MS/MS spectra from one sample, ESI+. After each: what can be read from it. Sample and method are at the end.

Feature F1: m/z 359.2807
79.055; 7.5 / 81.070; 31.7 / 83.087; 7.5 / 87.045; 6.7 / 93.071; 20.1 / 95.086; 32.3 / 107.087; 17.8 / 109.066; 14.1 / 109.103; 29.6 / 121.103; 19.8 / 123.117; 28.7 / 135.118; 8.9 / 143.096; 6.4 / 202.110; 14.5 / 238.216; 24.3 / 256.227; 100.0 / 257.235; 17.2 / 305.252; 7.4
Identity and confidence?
Ion formula probably C20H39O5+. A better scan would help confirm this. Much of the strong signal is not assigned to this ion. Observed at 3.8 min.

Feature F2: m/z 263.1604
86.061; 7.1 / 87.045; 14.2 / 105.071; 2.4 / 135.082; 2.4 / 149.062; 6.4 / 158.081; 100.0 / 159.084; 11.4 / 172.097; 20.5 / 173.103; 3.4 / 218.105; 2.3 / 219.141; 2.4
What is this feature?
Ion formula probably C11H23N2O5+. A better scan would help confirm this. Observed at 3.8 min.
Peak formulas, by exact mass: 172.097 C8H14NO3+ (loss of C3H9NO2); 158.081 C7H12NO3+; 87.045 C4H7O2+

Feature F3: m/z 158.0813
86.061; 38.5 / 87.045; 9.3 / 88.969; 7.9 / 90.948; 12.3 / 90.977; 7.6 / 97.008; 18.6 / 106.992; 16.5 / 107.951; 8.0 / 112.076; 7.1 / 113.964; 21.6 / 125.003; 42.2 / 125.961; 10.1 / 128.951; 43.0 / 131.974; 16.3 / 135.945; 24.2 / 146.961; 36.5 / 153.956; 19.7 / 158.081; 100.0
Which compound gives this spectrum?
The ion is C7H12NO3+. This ion alone may not settle the call. Much of the strong signal is not assigned to this ion. Observed at 3.8 min.

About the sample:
Sample origin: Zea mays
Mass spectrometer: Q-Exactive
Sample: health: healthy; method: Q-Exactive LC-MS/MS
Study: 3D-Maize I
